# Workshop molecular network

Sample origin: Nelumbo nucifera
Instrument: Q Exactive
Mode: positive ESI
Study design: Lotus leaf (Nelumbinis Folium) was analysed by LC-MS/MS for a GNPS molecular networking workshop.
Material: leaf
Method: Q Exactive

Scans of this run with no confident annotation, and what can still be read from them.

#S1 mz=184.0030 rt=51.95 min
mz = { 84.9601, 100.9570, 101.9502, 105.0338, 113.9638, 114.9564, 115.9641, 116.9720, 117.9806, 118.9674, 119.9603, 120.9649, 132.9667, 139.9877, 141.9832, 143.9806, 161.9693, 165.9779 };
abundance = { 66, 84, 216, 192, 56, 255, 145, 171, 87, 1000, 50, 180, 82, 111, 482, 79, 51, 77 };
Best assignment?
Reads as inorganic or metal-containing ion. Confidence 0.80.

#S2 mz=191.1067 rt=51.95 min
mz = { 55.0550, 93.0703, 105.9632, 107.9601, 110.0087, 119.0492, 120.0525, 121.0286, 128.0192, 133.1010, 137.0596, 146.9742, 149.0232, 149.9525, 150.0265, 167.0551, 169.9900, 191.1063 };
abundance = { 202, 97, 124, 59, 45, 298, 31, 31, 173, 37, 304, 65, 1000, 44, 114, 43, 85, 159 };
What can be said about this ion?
Best ion formula, uncertain: C12H15O2+. Some main peaks are unassigned, so the spectrum may be mixed.

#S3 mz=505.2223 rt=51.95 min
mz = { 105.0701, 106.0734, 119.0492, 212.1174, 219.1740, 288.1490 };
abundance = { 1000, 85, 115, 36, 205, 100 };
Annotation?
Fragments with one fitting formula: 105.0701 C8H9+.

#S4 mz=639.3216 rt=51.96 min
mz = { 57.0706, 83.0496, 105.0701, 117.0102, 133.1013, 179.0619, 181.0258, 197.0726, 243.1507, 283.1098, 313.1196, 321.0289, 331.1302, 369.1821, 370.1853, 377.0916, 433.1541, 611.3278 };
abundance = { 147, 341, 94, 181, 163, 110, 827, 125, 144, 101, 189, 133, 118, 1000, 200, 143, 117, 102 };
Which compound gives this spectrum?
Losses from the precursor: CO to 611.3278. Fragments with one fitting formula: 133.1013 C10H13+, 105.0701 C8H9+, 83.0496 C5H7O+.

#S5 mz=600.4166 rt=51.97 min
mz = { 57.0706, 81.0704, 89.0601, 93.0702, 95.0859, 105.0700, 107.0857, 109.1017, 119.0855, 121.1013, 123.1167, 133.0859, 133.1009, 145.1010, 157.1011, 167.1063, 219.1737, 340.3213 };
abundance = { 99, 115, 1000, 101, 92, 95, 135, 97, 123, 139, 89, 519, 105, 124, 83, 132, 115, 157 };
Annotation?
Fragments with one fitting formula: 157.1011 C12H13+, 145.1010 C11H13+, 133.1009 C10H13+, 133.0859 C6H13O3+, 123.1167 C9H15+, 121.1013 C9H13+, 119.0855 C9H11+, 109.1017 C8H13+, 107.0857 C8H11+, 105.0700 C8H9+, 95.0859 C7H11+, 93.0702 C7H9+, 89.0601 C4H9O2+, 81.0704 C6H9+. Possible markers: 133.0859 (polyethylene glycol unit), 89.0601 (polyethylene glycol unit).

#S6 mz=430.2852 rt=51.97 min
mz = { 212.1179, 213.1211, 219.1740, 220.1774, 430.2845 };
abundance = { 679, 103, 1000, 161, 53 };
ion = ["C13H14N3+", "", "C15H23O+", "", "C28H36N3O+ precursor"]
Annotation?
Best ion formula, uncertain: C28H36N3O+. Confidence 0.63.
Structure candidates for C28H35N3O [M+H]+, most likely first: CC(C)(C)c1cc(CNC(=Nc2ccccc2)Nc2ccccc2)cc(C(C)(C)C)c1O (in silico), p=13%; not listed, p=87%

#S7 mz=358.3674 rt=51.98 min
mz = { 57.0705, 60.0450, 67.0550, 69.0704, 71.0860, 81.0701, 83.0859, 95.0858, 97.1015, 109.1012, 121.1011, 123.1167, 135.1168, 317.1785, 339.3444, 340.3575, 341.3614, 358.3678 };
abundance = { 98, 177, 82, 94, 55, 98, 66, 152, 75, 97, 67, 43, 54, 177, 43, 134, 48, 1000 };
ion = ["C4H9+", "", "C5H7+", "C5H9+", "C5H11+", "C6H9+", "C6H11+", "C7H11+", "C7H13+", "C8H13+", "C9H13+", "C9H15+", "C10H15+", "", "", "C22H46NO+", "", "C22H48NO2+ precursor"]
Best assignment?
Best ion formula, uncertain: C22H48NO2+. The call may need more than this one scan. Confidence 0.56.

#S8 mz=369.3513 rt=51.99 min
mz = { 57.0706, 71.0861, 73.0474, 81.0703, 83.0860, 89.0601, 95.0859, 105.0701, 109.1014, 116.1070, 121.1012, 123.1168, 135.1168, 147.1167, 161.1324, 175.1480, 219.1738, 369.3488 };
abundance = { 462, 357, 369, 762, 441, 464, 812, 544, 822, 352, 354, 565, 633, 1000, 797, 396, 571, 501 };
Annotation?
Fragments with one fitting formula: 161.1324 C12H17+, 147.1167 C11H15+, 135.1168 C10H15+, 123.1168 C9H15+, 121.1012 C9H13+, 116.1070 C6H14NO+, 109.1014 C8H13+, 105.0701 C8H9+, 95.0859 C7H11+, 89.0601 C4H9O2+, 83.0860 C6H11+, 81.0703 C6H9+, 71.0861 C5H11+. Possible markers: 89.0601 (polyethylene glycol unit).

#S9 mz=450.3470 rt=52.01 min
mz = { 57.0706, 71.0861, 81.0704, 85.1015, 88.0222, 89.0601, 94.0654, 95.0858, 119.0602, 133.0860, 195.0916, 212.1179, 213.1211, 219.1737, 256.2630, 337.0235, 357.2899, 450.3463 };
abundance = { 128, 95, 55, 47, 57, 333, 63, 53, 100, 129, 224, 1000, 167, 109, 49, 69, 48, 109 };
ion = ["C4H9+", "C5H11+", "C6H9+", "C6H13+", "", "", "C6H8N+", "C7H11+", "C7H7N2+", "", "C13H11N2+", "C13H14N3+", "", "C15H23O+", "C16H34NO+", "", "C23H37N2O+", "C29H44N3O+ precursor"]
Which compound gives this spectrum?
Ion C29H44N3O+, likely [M+H]+ of C29H43N3O; structure open. Confidence 0.90.
Structure candidates for C29H43N3O [M+H]+, most likely first: CCCCCCCCCCCCCCCC(=O)NC(=Nc1ccccc1)Nc1ccccc1 (in silico), p=22%; not listed, p=78%

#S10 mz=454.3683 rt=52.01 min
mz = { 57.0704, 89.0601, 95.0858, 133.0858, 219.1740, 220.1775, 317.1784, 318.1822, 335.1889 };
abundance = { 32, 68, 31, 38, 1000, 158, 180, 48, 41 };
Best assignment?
Fragments with one fitting formula: 89.0601 C4H9O2+. Candidate ion formulas, none certain: C30H48NO2+ 0.67.

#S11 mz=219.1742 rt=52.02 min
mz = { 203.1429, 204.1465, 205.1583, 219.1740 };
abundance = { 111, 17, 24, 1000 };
ion = ["C14H19O+", "", "C14H21O+", "C15H23O+ precursor"]
What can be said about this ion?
Ion C15H23O+, likely [M+H]+ of C15H22O; structure open. Confidence 0.75.

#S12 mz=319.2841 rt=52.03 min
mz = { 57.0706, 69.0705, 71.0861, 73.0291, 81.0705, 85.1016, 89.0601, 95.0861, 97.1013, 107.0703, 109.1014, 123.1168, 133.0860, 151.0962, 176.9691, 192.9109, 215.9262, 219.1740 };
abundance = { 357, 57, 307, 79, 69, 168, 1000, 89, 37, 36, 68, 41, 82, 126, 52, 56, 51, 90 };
ion = ["C4H9+", "C5H9+", "C5H11+", "C3H5O2+", "C6H9+", "C6H13+", "", "C7H11+", "", "", "C8H13+", "C9H15+", "", "C6H15O4+", "", "", "", ""]
Identity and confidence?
[M+H]+ of C18H38O4; probably Triethylene Glycol Monododecyl Ether, CCCCCCCCCCCCOCCOCCOCCO or a near isomer. Class: Organooxygen compounds. Confidence 0.88.
Structure candidates for C18H38O4 [M+H]+, most likely first: Triethylene Glycol Monododecyl Ether, CCCCCCCCCCCCOCCOCCOCCO, p=39%; not listed, p=61%

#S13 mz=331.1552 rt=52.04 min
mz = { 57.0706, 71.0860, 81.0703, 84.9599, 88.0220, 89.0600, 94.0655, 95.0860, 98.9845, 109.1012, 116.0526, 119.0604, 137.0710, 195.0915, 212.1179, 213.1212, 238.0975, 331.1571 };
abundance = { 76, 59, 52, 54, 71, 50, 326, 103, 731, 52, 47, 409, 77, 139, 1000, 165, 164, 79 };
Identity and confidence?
Best ion formula, uncertain: C19H23O5+. Possibly formed in the source. Some main peaks are unassigned, so the spectrum may be mixed.

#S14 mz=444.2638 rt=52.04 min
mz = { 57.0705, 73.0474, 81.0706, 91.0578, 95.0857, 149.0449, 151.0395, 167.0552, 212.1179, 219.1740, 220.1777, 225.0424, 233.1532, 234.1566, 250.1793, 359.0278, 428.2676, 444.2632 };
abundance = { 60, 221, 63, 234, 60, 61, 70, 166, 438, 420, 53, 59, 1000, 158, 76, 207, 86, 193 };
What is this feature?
Fragments with one fitting formula: 149.0449 C5H9O5+, 95.0857 C7H11+.

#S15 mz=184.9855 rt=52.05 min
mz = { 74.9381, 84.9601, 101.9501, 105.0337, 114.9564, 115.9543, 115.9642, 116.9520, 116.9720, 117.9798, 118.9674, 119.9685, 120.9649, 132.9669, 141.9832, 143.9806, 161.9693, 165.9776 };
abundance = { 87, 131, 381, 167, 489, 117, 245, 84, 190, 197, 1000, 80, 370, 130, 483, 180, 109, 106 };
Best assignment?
Reads as inorganic or metal-containing ion. Confidence 0.80.
